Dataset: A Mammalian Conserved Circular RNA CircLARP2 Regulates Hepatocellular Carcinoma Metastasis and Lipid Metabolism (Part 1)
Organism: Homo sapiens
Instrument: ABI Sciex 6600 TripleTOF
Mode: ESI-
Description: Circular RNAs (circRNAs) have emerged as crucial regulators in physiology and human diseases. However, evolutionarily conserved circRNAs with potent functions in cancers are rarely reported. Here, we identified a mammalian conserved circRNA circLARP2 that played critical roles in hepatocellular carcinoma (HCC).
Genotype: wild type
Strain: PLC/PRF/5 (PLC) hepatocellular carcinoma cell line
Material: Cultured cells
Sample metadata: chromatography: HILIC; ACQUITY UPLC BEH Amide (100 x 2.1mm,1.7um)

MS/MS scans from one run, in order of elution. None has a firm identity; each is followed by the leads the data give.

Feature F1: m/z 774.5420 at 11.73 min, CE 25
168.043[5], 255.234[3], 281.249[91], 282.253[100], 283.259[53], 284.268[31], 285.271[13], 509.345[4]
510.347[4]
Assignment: Ion formula C42H78O10P-; adduct and structure open. The selected precursor is its M+1 isotope peak. The spectrum may be mixed.

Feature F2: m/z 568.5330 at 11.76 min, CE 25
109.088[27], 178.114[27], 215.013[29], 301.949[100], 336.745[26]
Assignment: Best ion formula, uncertain: C35H70NO4-. Some main peaks are unassigned, so the spectrum may be mixed.

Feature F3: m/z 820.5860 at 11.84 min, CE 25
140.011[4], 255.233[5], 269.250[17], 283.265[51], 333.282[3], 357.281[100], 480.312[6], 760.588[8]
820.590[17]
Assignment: Probably PE 40:2, C45H86NO8P, as [M+Na-2H]-. Another ion of the same compound would help confirm this. Confidence 0.88.
Assigned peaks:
- 255.233 = C16H31O2-
- 269.250 = C17H33O2-
- 283.265 = C18H35O2-
- 357.281 = C24H37O2-
- 480.312 = C23H47NO7P-
- 820.590 = precursor

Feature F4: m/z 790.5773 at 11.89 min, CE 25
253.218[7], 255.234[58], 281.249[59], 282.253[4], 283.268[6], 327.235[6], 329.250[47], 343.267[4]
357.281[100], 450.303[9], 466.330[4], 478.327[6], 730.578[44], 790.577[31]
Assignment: Formula: undetermined. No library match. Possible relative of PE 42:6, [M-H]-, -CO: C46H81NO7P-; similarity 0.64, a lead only.

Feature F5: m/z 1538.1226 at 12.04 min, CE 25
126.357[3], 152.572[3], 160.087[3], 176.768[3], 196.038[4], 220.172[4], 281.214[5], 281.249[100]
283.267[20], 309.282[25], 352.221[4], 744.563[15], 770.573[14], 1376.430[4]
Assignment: Ion formula C86H159N2O16P2-; adduct and structure open. Class: Glycerophospholipids. Another ion of the same compound would help confirm this. Confidence 0.96.
Assigned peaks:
- 196.038 = C5H11NO5P-
- 281.249 = C18H33O2-
- 309.282 = C20H37O2-

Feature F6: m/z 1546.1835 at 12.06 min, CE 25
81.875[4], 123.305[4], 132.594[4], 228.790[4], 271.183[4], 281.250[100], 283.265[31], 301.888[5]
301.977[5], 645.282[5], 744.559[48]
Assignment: Best ion formula, uncertain: C86H167N2O16P2-. Another ion of the same compound would help confirm this. Confidence 0.58.
Assigned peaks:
- 281.250 = C18H33O2-
- 283.265 = C18H35O2-

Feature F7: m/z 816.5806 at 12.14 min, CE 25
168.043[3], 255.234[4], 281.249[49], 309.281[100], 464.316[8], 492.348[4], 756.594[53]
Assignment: Ion formula C44H83NO10P-; adduct and structure open. Class: Glycerophospholipids. A better scan would help confirm this. Confidence 0.97. The spectrum may be mixed.
Assigned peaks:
- 255.234 = C16H31O2-
- 281.249 = C18H33O2-
- 309.281 = C20H37O2-
- 464.316 = C23H47NO6P-

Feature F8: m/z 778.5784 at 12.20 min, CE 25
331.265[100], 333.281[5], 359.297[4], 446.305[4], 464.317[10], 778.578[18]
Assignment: A weak lead: PE O-40:5, C45H82NO7P, [M-H]-. Confidence 0.52.
Assigned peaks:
- 331.265 = C22H35O2-
- 333.281 = C22H37O2-
- 359.297 = C24H39O2-
- 464.317 = C23H47NO6P-
- 778.578 = precursor

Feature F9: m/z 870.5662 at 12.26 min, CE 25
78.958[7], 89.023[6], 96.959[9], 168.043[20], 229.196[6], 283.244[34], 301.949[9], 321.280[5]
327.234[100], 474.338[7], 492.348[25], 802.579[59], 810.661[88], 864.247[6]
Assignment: A weak lead: PE O-42:7, C47H82NO7P, [M-H+HCOONa]-. Another ion of the same compound would help confirm this. Confidence 0.60.
Assigned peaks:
- 283.244 = C21H31-
- 321.280 = C21H37O2-
- 327.234 = C22H31O2-
- 802.579 = C47H81NO7P- (CHNaO2 lost)

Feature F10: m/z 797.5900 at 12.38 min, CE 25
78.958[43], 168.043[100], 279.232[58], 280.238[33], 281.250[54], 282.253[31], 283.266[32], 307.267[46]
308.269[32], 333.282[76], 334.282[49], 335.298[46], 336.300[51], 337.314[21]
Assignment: Best ion formula, uncertain: C45H83NO8P-. The selected precursor is its M+1 isotope peak.

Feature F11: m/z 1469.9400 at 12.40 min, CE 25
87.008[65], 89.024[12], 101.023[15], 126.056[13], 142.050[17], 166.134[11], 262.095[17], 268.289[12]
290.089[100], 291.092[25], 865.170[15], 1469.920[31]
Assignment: Likely formula C73H135N3O26 ([M-H]-, ion C73H134N3O26-). The selected precursor is its M+1 isotope peak. Confidence 0.73.

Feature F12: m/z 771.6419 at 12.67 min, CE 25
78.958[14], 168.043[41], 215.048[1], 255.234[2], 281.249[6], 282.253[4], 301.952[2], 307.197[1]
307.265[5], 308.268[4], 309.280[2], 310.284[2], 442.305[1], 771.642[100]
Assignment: Likely formula C44H89N2O6P ([M-H]-, ion C44H88N2O6P-). Confidence 0.80.
Assigned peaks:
- 168.043 = C4H11NO4P-
- 281.249 = C18H33O2-
- 307.265 = C20H35O2-
- 309.280 = C20H37O2-
- 771.642 = precursor

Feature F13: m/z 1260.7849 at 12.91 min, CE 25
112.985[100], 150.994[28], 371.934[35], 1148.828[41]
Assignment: Best ion formula, uncertain: C63H115NNaO22-. Another ion of the same compound would help confirm this. Confidence 0.54.
Assigned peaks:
- 112.985 = C2H2NaO4-

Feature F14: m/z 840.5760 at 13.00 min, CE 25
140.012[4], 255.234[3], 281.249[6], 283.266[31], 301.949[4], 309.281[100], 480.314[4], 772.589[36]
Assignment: A weak lead: PE 38:1, C43H84NO8P, [M-H+HCOONa]-. Another ion of the same compound would help confirm this. Confidence 0.68.
Assigned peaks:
- 281.249 = C18H33O2-
- 283.266 = C18H35O2-
- 309.281 = C20H37O2-
- 772.589 = C43H83NO8P- (CHNaO2 lost)

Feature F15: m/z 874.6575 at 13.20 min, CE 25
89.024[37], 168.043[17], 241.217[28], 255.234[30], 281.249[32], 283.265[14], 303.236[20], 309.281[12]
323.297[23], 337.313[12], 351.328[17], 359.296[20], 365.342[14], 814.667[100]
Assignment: Ion formula C48H93NO10P-; adduct and structure open. Class: Glycerophospholipids. Confidence 0.98.
Assigned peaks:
- 89.024 = C3H5O3-
- 168.043 = C4H11NO4P-
- 255.234 = C16H31O2-
- 281.249 = C18H33O2-
- 283.265 = C18H35O2-
- 309.281 = C20H37O2-
- 323.297 = C21H39O2-
- 337.313 = C22H41O2-
- 351.328 = C23H43O2-
- 359.296 = C24H39O2-

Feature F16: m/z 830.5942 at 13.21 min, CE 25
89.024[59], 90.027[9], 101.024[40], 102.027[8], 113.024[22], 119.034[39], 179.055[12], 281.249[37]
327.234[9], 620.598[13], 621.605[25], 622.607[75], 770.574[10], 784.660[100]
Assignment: Ion formula C45H85NO10P-; adduct and structure open. A better scan would help confirm this. The spectrum may be mixed.

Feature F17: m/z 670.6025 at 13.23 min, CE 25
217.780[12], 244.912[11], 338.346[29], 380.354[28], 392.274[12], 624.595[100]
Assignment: Tentative formulas, best first: C40H80NO6- 0.66. Under C40H80NO6-: assigned ions: 624.595 C39H78NO4-, 380.354 C24H46NO2-. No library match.

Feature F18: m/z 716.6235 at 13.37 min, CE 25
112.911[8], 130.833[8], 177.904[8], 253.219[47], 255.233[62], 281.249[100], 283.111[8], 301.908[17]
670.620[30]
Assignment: Tentative formulas, best first: C45H82NO5- 0.78. Under C45H82NO5-: main product ions: 281.249 C18H33O2-, 255.233 C16H31O2-, 253.219 C16H29O2-. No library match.

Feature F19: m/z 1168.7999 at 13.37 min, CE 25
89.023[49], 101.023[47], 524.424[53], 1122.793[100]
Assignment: Best ion formula, uncertain: C60H114NO20-. A better scan would help confirm this.

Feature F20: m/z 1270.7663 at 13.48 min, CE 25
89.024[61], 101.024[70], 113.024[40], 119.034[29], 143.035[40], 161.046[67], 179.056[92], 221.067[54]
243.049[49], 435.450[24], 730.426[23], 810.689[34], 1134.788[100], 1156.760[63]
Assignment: Formula: undetermined. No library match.

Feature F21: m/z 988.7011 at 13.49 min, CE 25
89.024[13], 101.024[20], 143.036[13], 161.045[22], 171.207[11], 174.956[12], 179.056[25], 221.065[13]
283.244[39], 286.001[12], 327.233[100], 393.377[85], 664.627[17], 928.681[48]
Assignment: Losses from the precursor: C2H4O2 to 928.681. Formula: undetermined. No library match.

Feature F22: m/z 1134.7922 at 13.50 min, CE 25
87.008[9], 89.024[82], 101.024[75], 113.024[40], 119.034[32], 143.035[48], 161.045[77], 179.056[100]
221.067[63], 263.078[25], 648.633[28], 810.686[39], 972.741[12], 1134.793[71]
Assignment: Tentatively CCCCCCCCCCCCCC=CC(O)C(COC1OC(COC2OC(CO)C(OC3OC(CO)C(O)C(O)C3O)C(O)C2O)C(O)C(O)C1O)NC(=O)CCCCCCCCCCCCCCCCCCCCCCC or a related isomer (C60H113NO18, [M-H]-). Class: Sphingolipids. Confidence 0.53.
Assigned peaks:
- 143.035 = C6H7O4-
- 161.045 = C6H9O5-
- 179.056 = C6H11O6-
- 221.067 = C8H13O7-
- 263.078 = C10H15O8-
- 648.633 = C42H82NO3-
- 810.686 = C48H92NO8-
- 972.741 = C54H102NO13-
- 1134.793 = precursor
Chance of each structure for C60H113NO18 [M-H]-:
- CCCCCCCCCCCCCC=CC(O)C(COC1OC(CO)C(OC2OC(CO)C(OC3OC(CO)C(O)C(O)C3O)C(O)C2O)C(O)C1O)NC(=O)CCCCCCCCCCCCCCCCCCCCCCC (5%)
- CCCCCCCCCCCCCC=CC(O)C(COC1OC(CO)C(O)C(OC2OC(CO)C(O)C(O)C2O)C1OC1OC(CO)C(O)C(O)C1O)NC(=O)CCCCCCCCCCCCCCCCCCCCCCC (4%)
- CCCCCCCCCCCCCC=CC(O)C(COC1OC(COC2OC(CO)C(OC3OC(CO)C(O)C(O)C3O)C(O)C2O)C(O)C(O)C1O)NC(=O)CCCCCCCCCCCCCCCCCCCCCCC (3%)
- not listed (88%)

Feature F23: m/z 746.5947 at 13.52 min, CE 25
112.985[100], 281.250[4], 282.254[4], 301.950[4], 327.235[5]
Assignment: Ion formula C43H79F3NO5-; adduct and structure open. Another ion of the same compound would help confirm this.

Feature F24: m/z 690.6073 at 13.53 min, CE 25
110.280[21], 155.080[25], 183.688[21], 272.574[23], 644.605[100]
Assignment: Ion formula C43H80NO5-; adduct and structure open. A better scan would help confirm this.

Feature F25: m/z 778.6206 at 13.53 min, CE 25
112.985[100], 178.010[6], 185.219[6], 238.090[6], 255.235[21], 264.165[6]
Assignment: Ion formula C44H83F3NO6-; adduct and structure open. Another ion of the same compound would help confirm this.

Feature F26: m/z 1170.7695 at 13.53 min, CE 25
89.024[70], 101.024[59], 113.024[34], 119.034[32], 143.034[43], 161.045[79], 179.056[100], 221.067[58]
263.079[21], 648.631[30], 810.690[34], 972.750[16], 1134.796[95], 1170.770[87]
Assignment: Tentatively CCCCCCCCCCCCCC=CC(O)C(COC1OC(COC2OC(CO)C(OC3OC(CO)C(O)C(O)C3O)C(O)C2O)C(O)C(O)C1O)NC(=O)CCCCCCCCCCCCCCCCCCCCCCC or a related isomer (C60H113NO18, [M+Cl]-). Confidence 0.52.
Assigned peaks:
- 101.024 = C4H5O3-
- 161.045 = C6H9O5-
- 179.056 = C6H11O6-
- 221.067 = C8H13O7-
- 263.079 = C10H15O8-
- 972.750 = C52H107ClNO12-
- 1170.770 = precursor
Chance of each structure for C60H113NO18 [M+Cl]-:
- CCCCCCCCCCCCCC=CC(O)C(COC1OC(CO)C(OC2OC(CO)C(OC3OC(CO)C(O)C(O)C3O)C(O)C2O)C(O)C1O)NC(=O)CCCCCCCCCCCCCCCCCCCCCCC (13%)
- CCCCCCCCCCCCCC=CC(O)C(COC1OC(COC2OC(CO)C(OC3OC(CO)C(O)C(O)C3O)C(O)C2O)C(O)C(O)C1O)NC(=O)CCCCCCCCCCCCCCCCCCCCCCC (9%)
- not listed (78%)

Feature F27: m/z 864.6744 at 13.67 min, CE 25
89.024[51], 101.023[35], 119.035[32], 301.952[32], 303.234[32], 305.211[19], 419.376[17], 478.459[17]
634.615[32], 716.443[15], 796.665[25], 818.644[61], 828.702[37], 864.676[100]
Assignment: Probably HexCer 42:0;O3, C48H95NO9, as [M+Cl]-. Another ion of the same compound would help confirm this. Confidence 0.74.
Assigned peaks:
- 89.024 = C3H5O3-
- 119.035 = C4H7O4-
- 303.234 = C20H31O2-
- 419.376 = C24H51O5-
- 634.615 = C41H80NO3-
- 864.676 = precursor

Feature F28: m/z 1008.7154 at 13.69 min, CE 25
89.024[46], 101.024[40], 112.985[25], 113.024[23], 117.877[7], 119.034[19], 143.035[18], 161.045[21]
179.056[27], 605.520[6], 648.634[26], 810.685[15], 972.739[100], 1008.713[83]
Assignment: Likely formula C54H103NO13 ([M+Cl]-, ion C54H103ClNO13-). Confidence 0.80.
Assigned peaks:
- 89.024 = C3H5O3-
- 143.035 = C6H7O4-
- 179.056 = C6H11O6-
- 810.685 = C48H92NO8-
- 972.739 = C54H102NO13- (HCl lost)
- 1008.713 = precursor

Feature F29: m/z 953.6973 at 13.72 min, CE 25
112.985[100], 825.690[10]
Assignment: Best ion formula, uncertain: C51H99N2NaO10P-. Another ion of the same compound would help confirm this.
